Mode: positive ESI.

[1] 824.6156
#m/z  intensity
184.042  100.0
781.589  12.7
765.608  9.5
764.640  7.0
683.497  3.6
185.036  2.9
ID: Best ion formula, uncertain: C47H87NO8P+. A better scan would help confirm this. Retention time: 21.5 min.

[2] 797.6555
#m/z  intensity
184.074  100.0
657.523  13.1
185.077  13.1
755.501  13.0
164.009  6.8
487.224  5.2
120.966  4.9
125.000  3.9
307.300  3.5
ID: Best ion formula, uncertain: C46H90N2O6P+. A better scan would help confirm this. Estimated probability 0.76. Retention time: 21.6 min.
Peaks: 184.074 C5H15NO4P+ | 657.523 C38H74O6P+

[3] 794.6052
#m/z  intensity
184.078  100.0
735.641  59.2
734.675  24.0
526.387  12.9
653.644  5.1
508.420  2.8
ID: Best ion formula, uncertain: C46H85NO7P+. Much of the strong signal is not assigned to this ion. Retention time: 21.6 min.

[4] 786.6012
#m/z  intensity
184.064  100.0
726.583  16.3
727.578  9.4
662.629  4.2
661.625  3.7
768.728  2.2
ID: Ion formula C44H85NO8P+; adduct and structure open. Class: Glycerophospholipids. A better scan would help confirm this. Estimated probability 0.95. Retention time: 21.6 min.
Peaks: 726.583 C42H81NO6P+ (C2H4O2 lost)

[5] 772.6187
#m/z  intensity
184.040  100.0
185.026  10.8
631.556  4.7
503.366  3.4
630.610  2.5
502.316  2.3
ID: C44H87NO7P+; most likely C44H86NO7P as [M+H]+. No structure assigned. A better scan would help confirm this. Estimated probability 0.78. Retention time: 21.7 min.
Peaks: 184.040 C11H6NO2+

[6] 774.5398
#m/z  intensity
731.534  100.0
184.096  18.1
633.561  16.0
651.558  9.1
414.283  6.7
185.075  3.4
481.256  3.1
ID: A weak lead: PE O-38:5, C43H78NO7P, [M+Na]+. A better scan would help confirm this. Estimated probability 0.70. Retention time: 21.9 min.
Peaks: 184.096 C7H15NNaO3+ | 731.534 C42H77NaO6P+ (HNCO lost)

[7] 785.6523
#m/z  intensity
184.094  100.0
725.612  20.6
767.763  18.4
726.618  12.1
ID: Best ion formula, uncertain: C45H90N2O6P+. Retention time: 21.9 min.

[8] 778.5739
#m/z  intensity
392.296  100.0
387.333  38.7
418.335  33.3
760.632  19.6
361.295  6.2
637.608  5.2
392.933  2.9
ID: Best ion formula, uncertain: C45H81NO7P+. Estimated probability 0.64. Retention time: 21.9 min.
Peaks: 392.296 C27H38NO+

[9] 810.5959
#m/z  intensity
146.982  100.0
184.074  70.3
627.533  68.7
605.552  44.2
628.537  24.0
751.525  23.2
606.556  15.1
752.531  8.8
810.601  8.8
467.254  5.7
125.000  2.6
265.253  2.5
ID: Ion formula C44H86NNaO8P+; adduct and structure open. A better scan would help confirm this. Estimated probability 0.91. Retention time: 22.0 min.
Peaks: 146.982 C2H5NaO4P+ | 467.254 C23H41NaO6P+ | 605.552 C39H73O4+ | 751.525 C41H77NaO8P+ (C3H9N lost) | 810.601 C44H86NNaO8P+ precursor

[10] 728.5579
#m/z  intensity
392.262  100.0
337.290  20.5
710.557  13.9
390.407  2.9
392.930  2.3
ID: Best ion formula, uncertain: C41H79NO7P+. Estimated probability 0.61. Retention time: 22.1 min.
Peaks: 337.290 C25H37+

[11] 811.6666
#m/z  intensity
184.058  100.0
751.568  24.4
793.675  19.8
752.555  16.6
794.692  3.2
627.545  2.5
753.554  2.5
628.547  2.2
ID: Best ion formula, uncertain: C47H92N2O6P+. A better scan would help confirm this. Much of the strong signal is not assigned to this ion. Retention time: 22.1 min.

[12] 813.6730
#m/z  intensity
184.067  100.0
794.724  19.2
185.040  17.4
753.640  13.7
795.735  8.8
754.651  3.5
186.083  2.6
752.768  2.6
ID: Best ion formula, uncertain: C47H92N2O6P+. What was isolated is the M+2 isotope of that ion. Retention time: 22.1 min.

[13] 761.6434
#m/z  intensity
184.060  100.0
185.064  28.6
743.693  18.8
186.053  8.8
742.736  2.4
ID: Best ion formula, uncertain: C43H88N2O6P+. What was isolated is the M+2 isotope of that ion. Retention time: 22.2 min.

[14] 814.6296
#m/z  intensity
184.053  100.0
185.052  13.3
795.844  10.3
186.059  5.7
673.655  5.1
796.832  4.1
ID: Ion formula C46H89NO8P+; adduct and structure open. A better scan would help confirm this. Retention time: 22.3 min.

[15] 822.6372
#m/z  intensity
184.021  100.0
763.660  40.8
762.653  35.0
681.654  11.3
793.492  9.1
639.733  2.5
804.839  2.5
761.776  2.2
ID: Best ion formula, uncertain: C48H89NO7P+. A better scan would help confirm this. Much of the strong signal is not assigned to this ion. Retention time: 22.3 min.

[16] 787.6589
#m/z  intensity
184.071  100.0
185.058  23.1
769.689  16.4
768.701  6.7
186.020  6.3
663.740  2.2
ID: Best ion formula, uncertain: C45H90N2O6P+. What was isolated is the M+2 isotope of that ion. Retention time: 22.3 min.

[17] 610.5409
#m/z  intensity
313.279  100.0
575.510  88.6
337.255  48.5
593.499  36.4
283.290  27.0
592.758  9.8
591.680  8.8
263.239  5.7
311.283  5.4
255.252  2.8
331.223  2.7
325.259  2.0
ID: Best ion formula, uncertain: C37H72NO5+. A better scan would help confirm this. Retention time: 22.4 min.

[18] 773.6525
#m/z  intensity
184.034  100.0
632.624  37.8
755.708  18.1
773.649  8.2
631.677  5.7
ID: Best ion formula, uncertain: C44H90N2O6P+. Much of the strong signal is not assigned to this ion. Retention time: 22.5 min.

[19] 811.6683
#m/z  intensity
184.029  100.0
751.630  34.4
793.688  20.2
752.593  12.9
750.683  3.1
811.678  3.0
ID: Best ion formula, uncertain: C47H92N2O6P+. A better scan would help confirm this. Estimated probability 0.69. Retention time: 22.5 min.
Peaks: 184.029 C8H9O3P+• | 752.593 C44H83NO6P+ (C3H9N lost) | 811.678 C47H92N2O6P+ precursor

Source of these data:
Species: Homo sapiens
Mass spectrometer: LTQ Velos ETD
Method: LC-MS/MS lipidomics positive mode
Clinical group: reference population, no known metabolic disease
Material: blood plasma
Dataset: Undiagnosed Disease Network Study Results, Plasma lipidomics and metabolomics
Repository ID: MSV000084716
